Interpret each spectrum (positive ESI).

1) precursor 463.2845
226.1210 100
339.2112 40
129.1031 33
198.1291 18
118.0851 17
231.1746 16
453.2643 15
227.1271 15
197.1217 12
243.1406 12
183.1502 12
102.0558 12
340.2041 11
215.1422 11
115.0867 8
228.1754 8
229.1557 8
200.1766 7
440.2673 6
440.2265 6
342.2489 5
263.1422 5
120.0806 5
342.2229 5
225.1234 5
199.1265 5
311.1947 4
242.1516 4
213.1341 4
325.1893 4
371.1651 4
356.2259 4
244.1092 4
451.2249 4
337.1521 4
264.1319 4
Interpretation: By mass alone: 129.1031 C6H13N2O+, 115.0867 C5H11N2O+, 102.0558 C4H8NO2+. Retention time: 4.5 min.

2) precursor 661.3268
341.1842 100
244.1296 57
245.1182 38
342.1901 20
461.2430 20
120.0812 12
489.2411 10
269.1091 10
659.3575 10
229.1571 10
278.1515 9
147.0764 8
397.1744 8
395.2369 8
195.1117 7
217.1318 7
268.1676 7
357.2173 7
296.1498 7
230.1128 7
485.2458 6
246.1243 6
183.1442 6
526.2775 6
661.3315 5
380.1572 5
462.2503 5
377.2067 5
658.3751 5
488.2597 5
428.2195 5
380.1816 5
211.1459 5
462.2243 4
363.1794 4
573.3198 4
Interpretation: By mass alone: 147.0764 C5H11N2O3+, 120.0812 C8H10N+. Retention time: 4.5 min.

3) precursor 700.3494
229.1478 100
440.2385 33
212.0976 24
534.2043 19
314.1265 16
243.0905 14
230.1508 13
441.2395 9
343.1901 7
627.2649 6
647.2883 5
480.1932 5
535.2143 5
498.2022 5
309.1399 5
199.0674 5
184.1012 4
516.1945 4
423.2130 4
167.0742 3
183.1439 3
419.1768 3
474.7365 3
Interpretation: No confident match or formula. Retention time: 5.5 min.

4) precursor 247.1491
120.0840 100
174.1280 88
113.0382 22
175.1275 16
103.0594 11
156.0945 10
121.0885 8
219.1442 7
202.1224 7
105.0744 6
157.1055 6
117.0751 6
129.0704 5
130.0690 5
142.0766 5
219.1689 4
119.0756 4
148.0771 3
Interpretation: By mass alone: 129.0704 C10H9+, 113.0382 C9H5+. Retention time: 5.6 min.

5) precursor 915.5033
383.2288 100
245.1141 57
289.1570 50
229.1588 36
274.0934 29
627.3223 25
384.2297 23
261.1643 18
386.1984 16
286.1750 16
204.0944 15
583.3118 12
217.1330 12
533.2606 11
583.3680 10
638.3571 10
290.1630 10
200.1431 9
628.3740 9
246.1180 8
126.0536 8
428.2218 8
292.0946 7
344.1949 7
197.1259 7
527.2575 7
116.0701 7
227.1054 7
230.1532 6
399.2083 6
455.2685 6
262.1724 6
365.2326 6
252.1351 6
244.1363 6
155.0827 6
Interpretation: By mass alone: 116.0701 C5H10NO2+. Retention time: 5.6 min.

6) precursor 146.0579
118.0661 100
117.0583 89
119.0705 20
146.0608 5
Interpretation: Ion formula probably C7H9NNaO+. This spectrum alone may not be enough to confirm it. Some main peaks are unassigned, so the spectrum may be mixed. Retention time: 5.7 min.

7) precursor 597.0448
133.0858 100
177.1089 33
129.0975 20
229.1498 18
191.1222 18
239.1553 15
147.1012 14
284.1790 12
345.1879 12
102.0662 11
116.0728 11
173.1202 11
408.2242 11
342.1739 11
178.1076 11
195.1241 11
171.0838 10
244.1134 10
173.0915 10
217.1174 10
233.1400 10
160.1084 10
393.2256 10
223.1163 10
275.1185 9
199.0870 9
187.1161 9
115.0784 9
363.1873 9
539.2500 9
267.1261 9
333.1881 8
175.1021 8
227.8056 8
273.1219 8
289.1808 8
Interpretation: By mass alone: 173.0915 C7H13N2O3+, 102.0662 C3H8N3O+. Retention time: 6.8 min.

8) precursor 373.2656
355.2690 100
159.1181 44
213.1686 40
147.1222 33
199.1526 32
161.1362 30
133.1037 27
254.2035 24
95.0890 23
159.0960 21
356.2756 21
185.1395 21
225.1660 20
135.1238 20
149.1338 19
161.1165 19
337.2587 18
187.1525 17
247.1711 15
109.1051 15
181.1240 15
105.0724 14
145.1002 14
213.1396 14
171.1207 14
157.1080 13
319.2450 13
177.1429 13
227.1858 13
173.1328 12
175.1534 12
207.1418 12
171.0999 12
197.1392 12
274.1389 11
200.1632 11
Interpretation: By mass alone: 173.1328 C13H17+, 157.1080 C6H13N4O+. Retention time: 7.0 min.

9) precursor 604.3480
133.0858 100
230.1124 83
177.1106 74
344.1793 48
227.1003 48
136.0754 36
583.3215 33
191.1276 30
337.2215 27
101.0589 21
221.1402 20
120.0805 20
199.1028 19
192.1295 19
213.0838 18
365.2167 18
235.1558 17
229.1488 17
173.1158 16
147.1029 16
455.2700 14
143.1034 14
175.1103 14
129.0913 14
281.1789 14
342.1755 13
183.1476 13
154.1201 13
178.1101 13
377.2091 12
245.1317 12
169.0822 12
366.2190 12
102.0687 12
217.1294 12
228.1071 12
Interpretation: By mass alone: 129.0913 C7H13O2+, 120.0805 C8H10N+. Possible markers: 120.0805 (phenylalanine immonium). Retention time: 7.2 min.

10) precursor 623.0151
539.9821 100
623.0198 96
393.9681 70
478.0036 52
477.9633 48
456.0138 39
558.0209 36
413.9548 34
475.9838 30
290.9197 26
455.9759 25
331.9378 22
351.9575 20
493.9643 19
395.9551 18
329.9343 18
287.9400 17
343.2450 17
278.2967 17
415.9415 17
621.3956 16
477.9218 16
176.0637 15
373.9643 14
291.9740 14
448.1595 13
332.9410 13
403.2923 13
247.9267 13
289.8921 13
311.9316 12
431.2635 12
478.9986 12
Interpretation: Likely inorganic or metal-containing ion. Estimated probability 0.65. Retention time: 12.0 min.

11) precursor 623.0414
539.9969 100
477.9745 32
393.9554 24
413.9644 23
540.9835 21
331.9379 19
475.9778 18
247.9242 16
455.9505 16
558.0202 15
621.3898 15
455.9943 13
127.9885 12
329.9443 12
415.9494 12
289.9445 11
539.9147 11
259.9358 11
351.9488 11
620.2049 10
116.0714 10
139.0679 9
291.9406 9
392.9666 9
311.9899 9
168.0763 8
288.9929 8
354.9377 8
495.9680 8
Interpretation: Likely inorganic or metal-containing ion. Estimated probability 0.65. Retention time: 12.1 min.

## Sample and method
Organism or sample type: Cutibacterium acnes
MS platform: maXis
Preparation in this study: XAD16 resin extracted with methanol, freeze-dried and resuspended; UPLC (Kinetex C18 50x2.1 mm) with maXis Q-TOF, ESI positive, MS/MS.
Study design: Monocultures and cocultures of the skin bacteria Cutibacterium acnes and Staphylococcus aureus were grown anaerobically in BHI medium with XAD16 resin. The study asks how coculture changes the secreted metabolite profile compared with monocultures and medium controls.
Strain: KPA171202
Extract: methanol-water (4:1)
Treatment: monoculture
Medium: BHI with XAD16
Material: culture XAD16 extract
Setting: anaerobic
Method: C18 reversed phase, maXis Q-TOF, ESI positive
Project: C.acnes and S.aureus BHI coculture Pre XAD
